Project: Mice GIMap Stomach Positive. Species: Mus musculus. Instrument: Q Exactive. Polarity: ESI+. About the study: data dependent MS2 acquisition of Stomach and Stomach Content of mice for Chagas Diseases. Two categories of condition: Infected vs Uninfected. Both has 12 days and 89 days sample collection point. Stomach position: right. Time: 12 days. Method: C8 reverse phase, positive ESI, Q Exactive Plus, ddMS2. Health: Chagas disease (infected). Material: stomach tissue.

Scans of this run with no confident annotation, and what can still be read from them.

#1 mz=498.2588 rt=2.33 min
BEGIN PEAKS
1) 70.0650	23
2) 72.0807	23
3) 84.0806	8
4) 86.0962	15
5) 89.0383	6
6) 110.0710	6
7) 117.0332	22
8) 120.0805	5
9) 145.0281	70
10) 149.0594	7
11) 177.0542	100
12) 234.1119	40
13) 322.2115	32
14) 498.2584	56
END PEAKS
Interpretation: [M+H]+ of C27H35N3O6; a weak lead is COc1cc(C=CC(=O)NCCCCN(CCCN)C(=O)C=Cc2ccc(O)c(OC)c2)ccc1O or something close to it.
Annotated peaks: m/z 70.0650 C4H8N+; m/z 72.0807 C4H10N+; m/z 84.0806 C5H10N+; m/z 86.0962 C5H12N+; m/z 89.0383 C7H5+; m/z 110.0710 C5H8N3+; m/z 117.0332 C8H5O+; m/z 120.0805 C8H10N+; m/z 145.0281 C9H5O2+; m/z 149.0594 C9H9O2+; m/z 177.0542 C10H9O3+; m/z 234.1119 C13H16NO3+; m/z 322.2115 C17H28N3O3+; m/z 498.2584 C27H36N3O6+ (precursor)

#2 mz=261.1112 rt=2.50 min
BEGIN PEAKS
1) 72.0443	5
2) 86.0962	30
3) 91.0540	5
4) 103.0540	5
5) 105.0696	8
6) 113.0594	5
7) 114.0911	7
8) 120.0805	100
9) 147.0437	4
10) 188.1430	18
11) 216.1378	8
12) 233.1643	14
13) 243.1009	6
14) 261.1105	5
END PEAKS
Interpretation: Fragments with one fitting formula: 120.0805 C8H10N+, 114.0911 C6H12NO+, 113.0594 C6H9O2+, 105.0696 C8H9+, 91.0540 C7H7+, 86.0962 C5H12N+. No formula scored well. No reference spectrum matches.

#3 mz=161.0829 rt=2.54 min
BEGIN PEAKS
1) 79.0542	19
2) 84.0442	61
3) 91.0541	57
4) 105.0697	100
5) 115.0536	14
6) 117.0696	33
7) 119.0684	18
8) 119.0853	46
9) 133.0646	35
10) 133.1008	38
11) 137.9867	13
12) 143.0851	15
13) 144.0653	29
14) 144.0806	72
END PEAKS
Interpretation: Fragments with one fitting formula: 144.0806 C10H10N+, 119.0853 C9H11+, 117.0696 C9H9+, 115.0536 C9H7+, 105.0697 C8H9+, 91.0541 C7H7+, 84.0442 C4H6NO+. No formula scored well. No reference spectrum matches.

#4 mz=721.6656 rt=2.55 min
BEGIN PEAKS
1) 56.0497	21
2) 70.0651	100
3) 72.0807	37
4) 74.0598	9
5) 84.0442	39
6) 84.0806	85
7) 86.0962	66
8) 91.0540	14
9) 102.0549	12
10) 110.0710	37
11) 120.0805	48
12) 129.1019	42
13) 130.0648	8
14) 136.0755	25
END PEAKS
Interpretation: Fragments with one fitting formula: 136.0755 C8H10NO+, 130.0648 C9H8N+, 129.1019 C6H13N2O+, 120.0805 C8H10N+, 110.0710 C5H8N3+, 102.0549 C4H8NO2+, 91.0540 C7H7+, 86.0962 C5H12N+, 84.0806 C5H10N+, 84.0442 C4H6NO+, 74.0598 C3H8NO+, 72.0807 C4H10N+, 70.0651 C4H8N+, 56.0497 C3H6N+. No formula scored well. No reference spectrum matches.

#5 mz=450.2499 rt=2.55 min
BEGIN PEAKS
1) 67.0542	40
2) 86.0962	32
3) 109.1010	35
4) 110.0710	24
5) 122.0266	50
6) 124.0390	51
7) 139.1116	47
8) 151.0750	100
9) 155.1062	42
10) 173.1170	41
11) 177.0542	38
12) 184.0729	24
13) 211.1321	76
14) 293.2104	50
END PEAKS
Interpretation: Ion C21H40NO7S+, likely [M+H]+ of C21H39NO7S; structure open. This scan alone may not settle the call.
Annotated peaks: m/z 67.0542 C5H7+; m/z 86.0962 C5H12N+; m/z 109.1010 C8H13+; m/z 122.0266 C3H8NO2S+; m/z 124.0390 C6H6NO2+; m/z 139.1116 C9H15O+; m/z 151.0750 C9H11O2+; m/z 155.1062 C9H15O2+; m/z 173.1170 C9H17O3+; m/z 177.0542 C10H9O3+; m/z 184.0729 C9H12O4+•; m/z 211.1321 C12H19O3+; m/z 293.2104 C18H29O3+

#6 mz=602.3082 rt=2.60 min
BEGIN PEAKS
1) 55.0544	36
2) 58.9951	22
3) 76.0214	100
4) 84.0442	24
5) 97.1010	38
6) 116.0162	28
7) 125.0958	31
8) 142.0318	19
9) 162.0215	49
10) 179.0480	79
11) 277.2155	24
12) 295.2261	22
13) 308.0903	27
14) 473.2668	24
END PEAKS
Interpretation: Ion C28H48N3O9S+, likely [M+H]+ of C28H47N3O9S; structure open.
Annotated peaks: m/z 55.0544 C4H7+; m/z 58.9951 C2H3S+; m/z 76.0214 C2H6NS+; m/z 84.0442 C4H6NO+; m/z 97.1010 C7H13+; m/z 116.0162 C4H6NOS+; m/z 125.0958 C8H13O+; m/z 142.0318 C6H8NOS+; m/z 162.0215 C5H8NO3S+; m/z 277.2155 C18H29O2+; m/z 295.2261 C18H31O3+; m/z 473.2668 C23H41N2O6S+

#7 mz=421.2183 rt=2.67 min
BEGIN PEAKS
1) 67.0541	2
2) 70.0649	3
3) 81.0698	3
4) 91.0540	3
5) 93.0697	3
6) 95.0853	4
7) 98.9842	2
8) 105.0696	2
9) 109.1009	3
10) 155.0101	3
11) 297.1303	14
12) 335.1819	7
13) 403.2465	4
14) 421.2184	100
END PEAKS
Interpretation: Fragments with one fitting formula: 109.1009 C8H13+, 105.0696 C8H9+, 95.0853 C7H11+, 93.0697 C7H9+, 91.0540 C7H7+, 81.0698 C6H9+, 70.0649 C4H8N+, 67.0541 C5H7+. No formula scored well. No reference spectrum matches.

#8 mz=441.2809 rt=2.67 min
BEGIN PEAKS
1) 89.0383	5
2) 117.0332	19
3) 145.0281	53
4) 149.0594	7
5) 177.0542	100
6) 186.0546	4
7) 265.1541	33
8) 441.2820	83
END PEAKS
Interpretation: Ion C22H42NaO7+, likely [M+Na]+ of C22H42O7; structure open. This ion alone may not settle the call.
Annotated peaks: m/z 89.0383 C7H5+; m/z 117.0332 C8H5O+; m/z 145.0281 C9H5O2+; m/z 149.0594 C9H9O2+; m/z 177.0542 C10H9O3+; m/z 441.2820 C22H42NaO7+ (precursor)
